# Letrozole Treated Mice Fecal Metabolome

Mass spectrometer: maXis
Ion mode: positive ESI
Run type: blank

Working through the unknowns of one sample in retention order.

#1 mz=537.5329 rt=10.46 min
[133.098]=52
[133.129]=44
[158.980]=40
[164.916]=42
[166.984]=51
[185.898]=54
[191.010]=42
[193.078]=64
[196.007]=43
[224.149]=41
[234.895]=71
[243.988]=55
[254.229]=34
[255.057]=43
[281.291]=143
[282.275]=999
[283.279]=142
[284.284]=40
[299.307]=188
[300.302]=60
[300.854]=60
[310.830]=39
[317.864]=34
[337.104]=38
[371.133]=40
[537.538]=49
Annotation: Ion formula probably C34H69N2O2+. This scan alone may not settle the call.
Chance of each structure for C34H68N2O2 [M+H]+: N-[2-(hexadecanoylamino)ethyl]hexadecanamide, CCCCCCCCCCCCCCCC(=O)NCCNC(=O)CCCCCCCCCCCCCCC, p=24% | none of these, p=76%
Peaks: m/z 281.291 C18H37N2+ | m/z 282.275 C18H36NO+

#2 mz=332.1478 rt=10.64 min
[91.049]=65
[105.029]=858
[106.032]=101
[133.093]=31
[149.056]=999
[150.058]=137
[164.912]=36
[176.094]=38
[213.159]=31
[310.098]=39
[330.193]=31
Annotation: Ion formula probably C18H22NO5+. This spectrum alone may not be enough to confirm it. Some main peaks are unassigned, so the spectrum may be mixed.

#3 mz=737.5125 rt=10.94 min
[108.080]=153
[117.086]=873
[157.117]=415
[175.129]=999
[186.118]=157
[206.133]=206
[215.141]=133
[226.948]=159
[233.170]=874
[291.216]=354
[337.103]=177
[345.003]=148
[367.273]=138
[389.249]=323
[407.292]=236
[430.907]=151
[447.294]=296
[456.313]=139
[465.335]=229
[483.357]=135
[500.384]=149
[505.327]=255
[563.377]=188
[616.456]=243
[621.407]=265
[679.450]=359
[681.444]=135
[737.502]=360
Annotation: Losses from the precursor: C4H8 to 681.444. Fragments with one fitting formula: 108.080 C7H10N+. No formula scored well. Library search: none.

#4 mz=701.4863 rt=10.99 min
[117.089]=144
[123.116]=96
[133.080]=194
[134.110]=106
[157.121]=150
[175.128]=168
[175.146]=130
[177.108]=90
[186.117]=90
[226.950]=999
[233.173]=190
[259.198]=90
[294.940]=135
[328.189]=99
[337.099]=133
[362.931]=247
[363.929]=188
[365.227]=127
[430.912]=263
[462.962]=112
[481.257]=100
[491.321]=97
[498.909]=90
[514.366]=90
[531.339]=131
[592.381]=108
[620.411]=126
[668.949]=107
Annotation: Fragments with one fitting formula: 123.116 C9H15+. No formula scored well. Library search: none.

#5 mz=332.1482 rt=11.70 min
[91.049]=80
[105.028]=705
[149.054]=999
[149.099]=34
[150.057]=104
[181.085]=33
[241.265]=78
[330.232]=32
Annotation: Ion formula probably C18H22NO5+. This spectrum alone may not be enough to confirm it. Some main peaks are unassigned, so the spectrum may be mixed.

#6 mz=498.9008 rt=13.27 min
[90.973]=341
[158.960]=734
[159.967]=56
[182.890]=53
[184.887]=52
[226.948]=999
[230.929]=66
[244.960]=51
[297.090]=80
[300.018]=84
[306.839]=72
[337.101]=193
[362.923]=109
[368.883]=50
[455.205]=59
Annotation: Probably not a sample metabolite as such: salt cluster ion, C7H3O10F6Na6+.
